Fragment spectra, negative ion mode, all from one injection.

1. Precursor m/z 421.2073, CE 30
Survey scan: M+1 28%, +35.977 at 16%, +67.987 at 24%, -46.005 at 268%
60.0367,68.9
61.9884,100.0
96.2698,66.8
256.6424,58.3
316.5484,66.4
Best ion formula, uncertain: C19H33O10-. Another ion of the same compound would help confirm this. Much of the strong signal is not assigned to this ion. Retention time: 27.5 min.

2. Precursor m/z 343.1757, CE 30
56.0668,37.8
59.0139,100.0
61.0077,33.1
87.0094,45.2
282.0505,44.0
Main product ions: 87.0094 C3H3O3-, 59.0139 C2H3O2-. Best ion formula, uncertain: C17H27O7-. (p = 0.76) The spectrum may be mixed. Retention time: 27.5 min.

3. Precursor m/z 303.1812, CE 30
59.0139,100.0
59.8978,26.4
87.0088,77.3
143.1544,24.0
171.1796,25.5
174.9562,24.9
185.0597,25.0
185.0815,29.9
Ion formula C15H27O6-; adduct and structure open. This scan alone may not settle the call. (p = 0.92) The spectrum may be mixed. Retention time: 27.5 min.

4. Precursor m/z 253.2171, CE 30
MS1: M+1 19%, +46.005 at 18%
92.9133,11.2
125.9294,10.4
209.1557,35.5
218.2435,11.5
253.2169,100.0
C16H29O2-; most likely C16H30O2 as [M-H]-. No structure assigned. Retention time: 27.5 min.

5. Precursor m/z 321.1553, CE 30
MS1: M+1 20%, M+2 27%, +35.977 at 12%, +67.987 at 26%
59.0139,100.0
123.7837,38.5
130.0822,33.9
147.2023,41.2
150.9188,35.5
Ion formula C14H25O8-; adduct and structure open. This scan alone may not settle the call. Much of the strong signal is not assigned to this ion. Retention time: 27.5 min.

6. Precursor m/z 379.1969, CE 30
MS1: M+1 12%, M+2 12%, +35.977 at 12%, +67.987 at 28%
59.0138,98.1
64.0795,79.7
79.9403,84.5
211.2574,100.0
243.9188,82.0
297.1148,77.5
Best ion formula, uncertain: C17H31O9-. This scan alone may not settle the call. Much of the strong signal is not assigned to this ion. Retention time: 27.5 min.

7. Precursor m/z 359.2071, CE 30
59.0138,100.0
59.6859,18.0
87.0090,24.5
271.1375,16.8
Ion formula C18H31O7-; adduct and structure open. (p = 0.90) The spectrum may be mixed. Retention time: 27.5 min.

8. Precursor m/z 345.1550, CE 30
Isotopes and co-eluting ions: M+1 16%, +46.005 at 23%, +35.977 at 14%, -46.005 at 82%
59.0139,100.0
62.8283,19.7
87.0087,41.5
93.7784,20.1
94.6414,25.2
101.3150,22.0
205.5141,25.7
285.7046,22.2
Ion formula C16H25O8-; adduct and structure open. (p = 0.96). Retention time: 27.5 min.

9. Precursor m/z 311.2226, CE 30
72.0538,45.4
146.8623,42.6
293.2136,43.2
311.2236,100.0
Best ion formula, uncertain: C18H31O4-. The spectrum may be mixed. Retention time: 27.5 min.

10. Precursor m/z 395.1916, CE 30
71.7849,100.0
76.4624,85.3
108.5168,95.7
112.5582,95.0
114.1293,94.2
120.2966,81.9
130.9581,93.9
Best ion formula, uncertain: C17H31O10-. Another ion of the same compound would help confirm this. Much of the strong signal is not assigned to this ion. The spectrum may be mixed. Retention time: 27.5 min.

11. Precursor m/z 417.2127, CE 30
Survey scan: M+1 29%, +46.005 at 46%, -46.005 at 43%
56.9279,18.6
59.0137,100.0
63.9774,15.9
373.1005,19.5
Ion formula C20H33O9-; adduct and structure open. This scan alone may not settle the call. (p = 0.90). Retention time: 27.5 min.

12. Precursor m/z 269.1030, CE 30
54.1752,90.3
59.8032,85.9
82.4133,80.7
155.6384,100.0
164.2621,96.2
Ion formula C13H17O6-; adduct and structure open. This scan alone may not settle the call. The spectrum may be mixed. Retention time: 27.5 min.

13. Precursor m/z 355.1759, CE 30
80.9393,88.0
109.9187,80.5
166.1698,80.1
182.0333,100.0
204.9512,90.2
Best ion formula, uncertain: C18H27O7-. Another ion of the same compound would help confirm this. Much of the strong signal is not assigned to this ion. The spectrum may be mixed. Retention time: 27.5 min.

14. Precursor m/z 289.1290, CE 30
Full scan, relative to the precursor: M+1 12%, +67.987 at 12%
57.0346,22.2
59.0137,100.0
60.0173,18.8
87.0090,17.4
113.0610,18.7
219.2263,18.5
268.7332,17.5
Assigned ions: 59.0137 C2H3O2-, 57.0346 C3H5O-. Best ion formula, uncertain: C13H21O7-. (p = 0.77). Retention time: 27.5 min.

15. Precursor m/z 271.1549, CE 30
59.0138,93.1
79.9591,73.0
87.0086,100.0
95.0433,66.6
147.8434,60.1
Main product ions: 87.0086 C3H3O3-, 59.0138 C2H3O2-. Best ion formula, uncertain: C14H23O5-. The spectrum may be mixed. Retention time: 27.5 min.

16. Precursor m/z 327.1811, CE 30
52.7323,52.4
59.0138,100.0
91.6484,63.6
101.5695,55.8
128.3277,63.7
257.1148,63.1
Ion formula C17H27O6-; adduct and structure open. This scan alone may not settle the call. Much of the strong signal is not assigned to this ion. The spectrum may be mixed. Retention time: 27.5 min.

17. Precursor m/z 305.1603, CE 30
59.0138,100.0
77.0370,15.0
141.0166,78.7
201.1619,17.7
Ion formula C14H25O7-; adduct and structure open. Another ion of the same compound would help confirm this. The spectrum may be mixed. Retention time: 27.5 min.

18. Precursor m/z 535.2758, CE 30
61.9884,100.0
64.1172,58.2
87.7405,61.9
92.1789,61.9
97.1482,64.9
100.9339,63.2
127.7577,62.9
Best ion formula, uncertain: C25H43O12-. Another ion of the same compound would help confirm this. Much of the strong signal is not assigned to this ion. The spectrum may be mixed. Retention time: 27.5 min.

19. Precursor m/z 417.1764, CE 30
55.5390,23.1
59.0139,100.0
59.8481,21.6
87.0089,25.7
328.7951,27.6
Best ion formula, uncertain: C19H29O10-. (p = 0.80) The spectrum may be mixed. Retention time: 27.5 min.

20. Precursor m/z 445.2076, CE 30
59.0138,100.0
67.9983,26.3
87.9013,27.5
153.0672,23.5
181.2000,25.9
Best ion formula, uncertain: C21H33O10-. This scan alone may not settle the call. Much of the strong signal is not assigned to this ion. The spectrum may be mixed. Retention time: 27.5 min.

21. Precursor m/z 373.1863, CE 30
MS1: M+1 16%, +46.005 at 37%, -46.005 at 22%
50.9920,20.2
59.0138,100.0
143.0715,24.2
Peaks explained: 143.0715 C7H11O3-, 59.0138 C2H3O2-. Ion formula C18H29O8-; adduct and structure open. (p = 0.97). Retention time: 27.5 min.

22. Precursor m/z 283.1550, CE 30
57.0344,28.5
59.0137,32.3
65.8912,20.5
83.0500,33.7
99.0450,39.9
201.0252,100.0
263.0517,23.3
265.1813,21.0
Best ion formula, uncertain: C15H23O5-. This scan alone may not settle the call. The spectrum may be mixed. Retention time: 27.5 min.

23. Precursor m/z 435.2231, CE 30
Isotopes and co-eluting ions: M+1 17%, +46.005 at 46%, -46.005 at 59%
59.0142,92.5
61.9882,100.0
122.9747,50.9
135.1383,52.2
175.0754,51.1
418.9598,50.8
Ion formula C20H35O10-; adduct and structure open. This scan alone may not settle the call. Much of the strong signal is not assigned to this ion. Retention time: 27.5 min.

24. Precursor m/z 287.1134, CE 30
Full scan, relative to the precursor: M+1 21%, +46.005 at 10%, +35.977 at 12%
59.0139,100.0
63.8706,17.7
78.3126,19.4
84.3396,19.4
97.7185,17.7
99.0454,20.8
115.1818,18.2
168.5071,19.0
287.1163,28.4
Main product ions: 99.0454 C5H7O2-, 59.0139 C2H3O2-. Ion formula C13H19O7-; adduct and structure open. (p = 0.95). Retention time: 27.5 min.

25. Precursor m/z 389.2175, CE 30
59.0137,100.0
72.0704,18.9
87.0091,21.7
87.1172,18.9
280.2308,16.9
Best ion formula, uncertain: C19H33O8-. (p = 0.88) The spectrum may be mixed. Retention time: 27.5 min.

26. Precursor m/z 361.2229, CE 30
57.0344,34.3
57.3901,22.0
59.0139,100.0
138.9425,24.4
Peaks explained: 59.0139 C2H3O2-, 57.0344 C3H5O-. Ion formula C18H33O7-; adduct and structure open. (p = 0.97) The spectrum may be mixed. Retention time: 27.5 min.

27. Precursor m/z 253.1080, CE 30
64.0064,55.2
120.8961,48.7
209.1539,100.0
Best ion formula, uncertain: C13H17O5-. Another ion of the same compound would help confirm this. The spectrum may be mixed. Retention time: 27.5 min.

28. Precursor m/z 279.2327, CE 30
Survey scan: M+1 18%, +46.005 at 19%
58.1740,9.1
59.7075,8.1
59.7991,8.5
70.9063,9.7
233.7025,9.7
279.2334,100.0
Ion formula C18H31O2-; adduct and structure open. This scan alone may not settle the call. Retention time: 27.5 min.

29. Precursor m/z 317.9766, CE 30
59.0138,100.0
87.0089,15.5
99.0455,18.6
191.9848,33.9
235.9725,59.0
Likely salt cluster ion: C6H11NO8PNaK-. This scan alone may not settle the call. (p = 0.93) The spectrum may be mixed. Retention time: 27.5 min.

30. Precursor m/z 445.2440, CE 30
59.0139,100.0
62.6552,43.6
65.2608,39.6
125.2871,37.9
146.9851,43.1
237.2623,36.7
Best ion formula, uncertain: C22H37O9-. This scan alone may not settle the call. Much of the strong signal is not assigned to this ion. The spectrum may be mixed. Retention time: 27.5 min.

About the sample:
Source: Caenorhabditis elegans
Mass spectrometer: Thermo Orbitrap ID-X Tribrid
Material: whole worms (day 1 adults)
Medium: NGM plates with OP50, 51 mM NaCl
Time: day 1 adult
Method: negative mode lipidomics, C18
Genotype: osm-8(dr170) mutant
Sample metadata: sample source: C.Elegans tissue
Data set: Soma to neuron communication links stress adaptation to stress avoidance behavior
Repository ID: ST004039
